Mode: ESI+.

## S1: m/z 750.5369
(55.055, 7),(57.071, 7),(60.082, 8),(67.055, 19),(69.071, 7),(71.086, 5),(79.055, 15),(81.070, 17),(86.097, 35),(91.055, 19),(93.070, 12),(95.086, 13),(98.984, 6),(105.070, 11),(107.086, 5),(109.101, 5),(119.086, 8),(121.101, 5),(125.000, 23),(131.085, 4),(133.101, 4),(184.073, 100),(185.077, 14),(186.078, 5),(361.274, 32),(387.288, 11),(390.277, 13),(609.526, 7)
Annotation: Best ion formula, uncertain: C43H77NO7P+. Class: Glycerophospholipids. A better scan would help confirm this. RT = 206 s.
Peak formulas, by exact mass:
m/z 55.055 C4H7+
m/z 57.071 C4H9+
m/z 60.082 C3H10N+
m/z 67.055 C5H7+
m/z 69.071 C5H9+
m/z 71.086 C5H11+
m/z 79.055 C6H7+
m/z 81.070 C6H9+
m/z 86.097 C5H12N+
m/z 91.055 C7H7+
m/z 93.070 C7H9+
m/z 95.086 C7H11+
m/z 98.984 H4O4P+
m/z 105.070 C8H9+
m/z 107.086 C8H11+
m/z 109.101 C8H13+
m/z 119.086 C9H11+
m/z 121.101 C9H13+
m/z 125.000 C2H6O4P+
m/z 131.085 C10H11+
m/z 133.101 C10H13+
m/z 184.073 C5H15NO4P+
m/z 361.274 C23H37O3+
m/z 390.277 C20H41NO4P+
m/z 609.526 C41H69O3+

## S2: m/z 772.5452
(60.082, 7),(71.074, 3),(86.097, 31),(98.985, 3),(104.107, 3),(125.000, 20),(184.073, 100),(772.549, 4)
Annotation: Likely the lipid PC 34:3;O (C42H78NO9P, [M+H]+). RT = 208 s.
Peak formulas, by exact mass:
m/z 60.082 C3H10N+
m/z 86.097 C5H12N+
m/z 125.000 C2H6O4P+
m/z 184.073 C5H15NO4P+
m/z 772.549 C42H79NO9P+ precursor

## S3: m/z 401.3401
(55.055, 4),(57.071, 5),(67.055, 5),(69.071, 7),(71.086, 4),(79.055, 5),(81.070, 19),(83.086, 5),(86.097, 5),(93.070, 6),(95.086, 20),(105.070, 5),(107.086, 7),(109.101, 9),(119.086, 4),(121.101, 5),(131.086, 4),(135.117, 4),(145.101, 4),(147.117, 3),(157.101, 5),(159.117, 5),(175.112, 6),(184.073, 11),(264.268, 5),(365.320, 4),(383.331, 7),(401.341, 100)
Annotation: Mass differences fit H2O to 383.331, 2 H2O to 365.320. Low-mass fragments fit 159.117 C12H15+, 157.101 C12H13+, 147.117 C11H15+, 145.101 C11H13+, 135.117 C10H15+, 131.086 C10H11+, 121.101 C9H13+, 119.086 C9H11+, 109.101 C8H13+, 107.086 C8H11+, 105.070 C8H9+, 95.086 C7H11+, 93.070 C7H9+, 86.097 C5H12N+, 83.086 C6H11+, 81.070 C6H9+, 79.055 C6H7+, 71.086 C5H11+, 69.071 C5H9+, 67.055 C5H7+, 57.071 C4H9+, 55.055 C4H7+. RT = 209 s

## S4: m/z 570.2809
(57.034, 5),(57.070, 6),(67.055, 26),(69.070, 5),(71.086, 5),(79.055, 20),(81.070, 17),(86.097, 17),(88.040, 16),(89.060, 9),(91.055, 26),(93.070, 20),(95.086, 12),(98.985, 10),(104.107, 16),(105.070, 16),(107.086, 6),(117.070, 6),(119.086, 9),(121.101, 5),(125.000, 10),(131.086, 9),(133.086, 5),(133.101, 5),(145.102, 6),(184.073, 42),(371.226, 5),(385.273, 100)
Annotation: The ion is C28H45NO9P+. Class: Glycerophospholipids. RT = 211 s.
Peak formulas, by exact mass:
m/z 57.034 C3H5O+
m/z 57.070 C4H9+
m/z 67.055 C5H7+
m/z 69.070 C5H9+
m/z 71.086 C5H11+
m/z 79.055 C6H7+
m/z 81.070 C6H9+
m/z 86.097 C5H12N+
m/z 88.040 C3H6NO2+
m/z 89.060 C4H9O2+
m/z 91.055 C7H7+
m/z 93.070 C7H9+
m/z 95.086 C7H11+
m/z 98.985 H4O4P+
m/z 104.107 C5H14NO+
m/z 105.070 C8H9+
m/z 107.086 C8H11+
m/z 117.070 C9H9+
m/z 119.086 C9H11+
m/z 121.101 C9H13+
m/z 125.000 C2H6O4P+
m/z 131.086 C10H11+
m/z 133.086 C6H13O3+
m/z 133.101 C10H13+
m/z 145.102 C11H13+
m/z 184.073 C5H15NO4P+

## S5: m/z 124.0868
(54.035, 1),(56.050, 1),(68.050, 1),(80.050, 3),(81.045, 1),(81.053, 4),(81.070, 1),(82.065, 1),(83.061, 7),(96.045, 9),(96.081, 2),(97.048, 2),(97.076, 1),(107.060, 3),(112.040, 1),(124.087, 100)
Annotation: The ion is C6H10N3+. RT = 212 s.
Peak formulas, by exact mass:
m/z 54.035 C3H4N+
m/z 56.050 C3H6N+
m/z 68.050 C4H6N+
m/z 80.050 C5H6N+
m/z 81.045 C4H5N2+
m/z 82.065 C5H8N+
m/z 83.061 C4H7N2+
m/z 97.076 C5H9N2+
m/z 107.060 C6H7N2+
m/z 124.087 C6H10N3+ precursor

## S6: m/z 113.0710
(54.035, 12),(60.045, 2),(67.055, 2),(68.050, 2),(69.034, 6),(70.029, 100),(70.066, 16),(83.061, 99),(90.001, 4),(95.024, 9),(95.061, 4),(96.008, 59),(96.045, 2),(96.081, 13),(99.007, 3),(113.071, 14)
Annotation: Likely formula C5H8N2O ([M+H]+, ion C5H9N2O+). RT = 212 s.
Peak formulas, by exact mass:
m/z 54.035 C3H4N+
m/z 69.034 C4H5O+
m/z 70.029 C3H4NO+
m/z 70.066 C4H8N+
m/z 83.061 C4H7N2+
m/z 113.071 C5H9N2O+ precursor

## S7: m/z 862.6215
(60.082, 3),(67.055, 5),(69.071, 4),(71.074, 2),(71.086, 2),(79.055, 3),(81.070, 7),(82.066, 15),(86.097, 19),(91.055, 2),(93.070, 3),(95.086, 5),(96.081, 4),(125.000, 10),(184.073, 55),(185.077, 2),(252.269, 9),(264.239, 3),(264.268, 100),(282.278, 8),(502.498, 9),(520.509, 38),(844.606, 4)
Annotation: Low-mass fragments fit 95.086 C7H11+, 86.097 C5H12N+, 82.066 C5H8N+, 81.070 C6H9+, 67.055 C5H7+. RT = 216 s

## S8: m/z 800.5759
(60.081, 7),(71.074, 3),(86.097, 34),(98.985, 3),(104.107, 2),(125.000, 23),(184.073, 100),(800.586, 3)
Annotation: Best ion formula, uncertain: C44H83NO9P+. Class: Glycerophospholipids. RT = 216 s.
Peak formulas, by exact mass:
m/z 60.081 C3H10N+
m/z 86.097 C5H12N+
m/z 125.000 C2H6O4P+
m/z 184.073 C5H15NO4P+
m/z 800.586 C44H83NO9P+ precursor

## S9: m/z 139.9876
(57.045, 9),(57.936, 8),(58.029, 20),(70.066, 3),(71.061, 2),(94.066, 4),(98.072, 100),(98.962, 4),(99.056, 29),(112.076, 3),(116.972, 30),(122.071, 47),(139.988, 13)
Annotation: Unknown. RT = 217 s

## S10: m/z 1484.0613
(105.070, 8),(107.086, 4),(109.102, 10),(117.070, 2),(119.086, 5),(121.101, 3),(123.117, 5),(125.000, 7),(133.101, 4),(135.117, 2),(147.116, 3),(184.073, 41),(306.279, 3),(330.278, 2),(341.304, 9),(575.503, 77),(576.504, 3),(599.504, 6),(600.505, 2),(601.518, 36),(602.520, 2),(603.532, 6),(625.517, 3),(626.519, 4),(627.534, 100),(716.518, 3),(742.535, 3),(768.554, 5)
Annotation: The ion is C82H153N2O16P2+. This ion alone may not settle the call. Much of the strong signal is not assigned to this ion. RT = 217 s

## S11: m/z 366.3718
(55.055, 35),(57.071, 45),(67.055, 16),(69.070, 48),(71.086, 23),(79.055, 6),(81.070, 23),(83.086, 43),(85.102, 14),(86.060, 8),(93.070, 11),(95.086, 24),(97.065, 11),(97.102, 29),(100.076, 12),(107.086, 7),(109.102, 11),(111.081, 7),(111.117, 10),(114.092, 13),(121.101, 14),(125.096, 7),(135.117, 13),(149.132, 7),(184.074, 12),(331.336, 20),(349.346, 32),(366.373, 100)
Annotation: Likely formula C24H47NO ([M+H]+, ion C24H48NO+). Class: Fatty Acyls. RT = 218 s.
Peak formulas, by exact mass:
m/z 55.055 C4H7+
m/z 57.071 C4H9+
m/z 67.055 C5H7+
m/z 69.070 C5H9+
m/z 71.086 C5H11+
m/z 79.055 C6H7+
m/z 81.070 C6H9+
m/z 83.086 C6H11+
m/z 85.102 C6H13+
m/z 86.060 C4H8NO+
m/z 93.070 C7H9+
m/z 95.086 C7H11+
m/z 97.065 C6H9O+
m/z 97.102 C7H13+
m/z 100.076 C5H10NO+
m/z 107.086 C8H11+
m/z 109.102 C8H13+
m/z 111.081 C7H11O+
m/z 111.117 C8H15+
m/z 114.092 C6H12NO+
m/z 121.101 C9H13+
m/z 125.096 C8H13O+
m/z 135.117 C10H15+
m/z 149.132 C11H17+
m/z 331.336 C24H43+
m/z 349.346 C24H45O+
m/z 366.373 C24H48NO+ precursor

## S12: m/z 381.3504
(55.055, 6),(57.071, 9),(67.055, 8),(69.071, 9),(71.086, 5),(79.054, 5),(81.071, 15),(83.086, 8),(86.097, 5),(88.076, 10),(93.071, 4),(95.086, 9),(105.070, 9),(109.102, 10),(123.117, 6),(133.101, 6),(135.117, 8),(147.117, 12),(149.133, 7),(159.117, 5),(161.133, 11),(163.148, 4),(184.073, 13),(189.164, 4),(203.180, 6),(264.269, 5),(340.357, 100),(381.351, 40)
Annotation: The ion is C28H45+. A better scan would help confirm this. Much of the strong signal is not assigned to this ion. RT = 218 s

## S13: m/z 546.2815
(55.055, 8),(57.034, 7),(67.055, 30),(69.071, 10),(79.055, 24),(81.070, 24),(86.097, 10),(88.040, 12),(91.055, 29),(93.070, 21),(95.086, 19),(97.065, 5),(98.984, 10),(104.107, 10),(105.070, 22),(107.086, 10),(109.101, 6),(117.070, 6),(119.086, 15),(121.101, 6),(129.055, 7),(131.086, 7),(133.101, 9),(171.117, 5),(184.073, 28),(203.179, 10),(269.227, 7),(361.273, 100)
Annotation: Likely the lipid LPS 20:4 (C26H44NO9P, [M+H]+). RT = 219 s.
Peak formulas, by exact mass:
m/z 55.055 C4H7+
m/z 57.034 C3H5O+
m/z 67.055 C5H7+
m/z 69.071 C5H9+
m/z 79.055 C6H7+
m/z 81.070 C6H9+
m/z 86.097 C5H12N+
m/z 88.040 C3H6NO2+
m/z 91.055 C7H7+
m/z 93.070 C7H9+
m/z 95.086 C7H11+
m/z 97.065 C6H9O+
m/z 98.984 H4O4P+
m/z 104.107 C5H14NO+
m/z 105.070 C8H9+
m/z 107.086 C8H11+
m/z 109.101 C8H13+
m/z 117.070 C9H9+
m/z 119.086 C9H11+
m/z 121.101 C9H13+
m/z 129.055 C6H9O3+
m/z 131.086 C10H11+
m/z 133.101 C10H13+
m/z 171.117 C13H15+
m/z 184.073 C5H15NO4P+
m/z 203.179 C15H23+
m/z 269.227 C20H29+
m/z 361.273 C23H37O3+

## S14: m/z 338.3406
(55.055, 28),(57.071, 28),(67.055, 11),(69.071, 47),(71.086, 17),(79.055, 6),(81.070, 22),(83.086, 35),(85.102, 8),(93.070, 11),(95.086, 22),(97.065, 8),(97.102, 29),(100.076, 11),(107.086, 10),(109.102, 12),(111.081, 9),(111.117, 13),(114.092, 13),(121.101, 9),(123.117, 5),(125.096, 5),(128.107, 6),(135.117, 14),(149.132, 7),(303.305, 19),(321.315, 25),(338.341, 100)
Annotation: Likely formula C22H43NO ([M+H]+, ion C22H44NO+). Class: Fatty Acyls. RT = 223 s.
Peak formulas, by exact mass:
m/z 55.055 C4H7+
m/z 57.071 C4H9+
m/z 67.055 C5H7+
m/z 69.071 C5H9+
m/z 71.086 C5H11+
m/z 79.055 C6H7+
m/z 81.070 C6H9+
m/z 83.086 C6H11+
m/z 85.102 C6H13+
m/z 93.070 C7H9+
m/z 95.086 C7H11+
m/z 97.065 C6H9O+
m/z 97.102 C7H13+
m/z 100.076 C5H10NO+
m/z 107.086 C8H11+
m/z 109.102 C8H13+
m/z 111.081 C7H11O+
m/z 111.117 C8H15+
m/z 114.092 C6H12NO+
m/z 121.101 C9H13+
m/z 123.117 C9H15+
m/z 125.096 C8H13O+
m/z 128.107 C7H14NO+
m/z 135.117 C10H15+
m/z 149.132 C11H17+
m/z 303.305 C22H39+
m/z 321.315 C22H41O+
m/z 338.341 C22H44NO+ precursor

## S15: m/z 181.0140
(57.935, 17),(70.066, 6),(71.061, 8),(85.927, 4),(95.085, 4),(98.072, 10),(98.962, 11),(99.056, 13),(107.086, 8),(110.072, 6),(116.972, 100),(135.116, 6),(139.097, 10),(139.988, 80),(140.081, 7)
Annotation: Reads as inorganic or metal-containing ion. RT = 224 s

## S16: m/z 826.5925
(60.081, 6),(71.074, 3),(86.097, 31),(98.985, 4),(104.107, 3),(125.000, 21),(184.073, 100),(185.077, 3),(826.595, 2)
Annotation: Likely formula C46H84NO9P ([M+H]+, ion C46H85NO9P+). Class: Glycerophospholipids. RT = 225 s.
Peak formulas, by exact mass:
m/z 60.081 C3H10N+
m/z 86.097 C5H12N+
m/z 125.000 C2H6O4P+
m/z 184.073 C5H15NO4P+
m/z 826.595 C46H85NO9P+ precursor

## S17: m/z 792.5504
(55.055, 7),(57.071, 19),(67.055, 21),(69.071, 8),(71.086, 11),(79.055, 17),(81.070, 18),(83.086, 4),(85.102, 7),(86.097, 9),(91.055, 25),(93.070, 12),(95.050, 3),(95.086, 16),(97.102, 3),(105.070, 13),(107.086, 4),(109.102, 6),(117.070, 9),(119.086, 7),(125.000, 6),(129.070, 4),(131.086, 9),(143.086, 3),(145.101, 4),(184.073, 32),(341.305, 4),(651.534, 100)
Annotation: The ion is C45H79NO8P+. Class: Glycerophospholipids. RT = 227 s.
Peak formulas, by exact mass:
m/z 55.055 C4H7+
m/z 57.071 C4H9+
m/z 67.055 C5H7+
m/z 69.071 C5H9+
m/z 71.086 C5H11+
m/z 79.055 C6H7+
m/z 81.070 C6H9+
m/z 85.102 C6H13+
m/z 86.097 C5H12N+
m/z 91.055 C7H7+
m/z 93.070 C7H9+
m/z 95.086 C7H11+
m/z 105.070 C8H9+
m/z 107.086 C8H11+
m/z 109.102 C8H13+
m/z 117.070 C9H9+
m/z 119.086 C9H11+
m/z 125.000 C2H6O4P+
m/z 131.086 C10H11+
m/z 184.073 C5H15NO4P+

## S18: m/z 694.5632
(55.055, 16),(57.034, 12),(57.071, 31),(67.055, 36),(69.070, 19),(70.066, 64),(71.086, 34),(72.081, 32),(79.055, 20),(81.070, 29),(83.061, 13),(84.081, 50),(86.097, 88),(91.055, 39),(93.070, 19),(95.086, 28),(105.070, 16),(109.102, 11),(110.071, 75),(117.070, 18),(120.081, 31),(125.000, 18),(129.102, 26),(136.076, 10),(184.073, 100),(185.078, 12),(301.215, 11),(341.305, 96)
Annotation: Low-mass fragments fit 136.076 C8H10NO+, 120.081 C8H10N+, 117.070 C9H9+, 110.071 C5H8N3+, 109.102 C8H13+, 105.070 C8H9+, 95.086 C7H11+, 93.070 C7H9+, 91.055 C7H7+, 86.097 C5H12N+, 84.081 C5H10N+, 83.061 C4H7N2+, 81.070 C6H9+, 79.055 C6H7+, 72.081 C4H10N+, 71.086 C5H11+, 70.066 C4H8N+, 69.070 C5H9+, 67.055 C5H7+, 57.071 C4H9+, 57.034 C3H5O+, 55.055 C4H7+. Commonly read as 120.081 (phenylalanine immonium), 110.071 (histidine immonium), 91.055 (benzyl or tropylium), though other structures fit. RT = 228 s

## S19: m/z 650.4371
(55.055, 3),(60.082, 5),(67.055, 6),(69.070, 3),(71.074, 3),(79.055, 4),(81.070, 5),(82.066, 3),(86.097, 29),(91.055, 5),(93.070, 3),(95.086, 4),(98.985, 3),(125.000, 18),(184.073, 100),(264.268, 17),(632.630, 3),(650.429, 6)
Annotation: A weak lead: PC 25:1;O, C33H65NO9P, [M]+. RT = 229 s.
Peak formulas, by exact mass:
m/z 60.082 C3H10N+
m/z 67.055 C5H7+
m/z 79.055 C6H7+
m/z 81.070 C6H9+
m/z 86.097 C5H12N+
m/z 91.055 C7H7+
m/z 95.086 C7H11+
m/z 125.000 C2H6O4P+
m/z 184.073 C5H15NO4P+
m/z 264.268 C18H34N+

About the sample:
Organism or sample type: Golden Syrian hamster
Instrument: Q Exactive Plus
Material: spleen
Health: infected with Leishmania donovani
Treatment: no antibiotics
Method: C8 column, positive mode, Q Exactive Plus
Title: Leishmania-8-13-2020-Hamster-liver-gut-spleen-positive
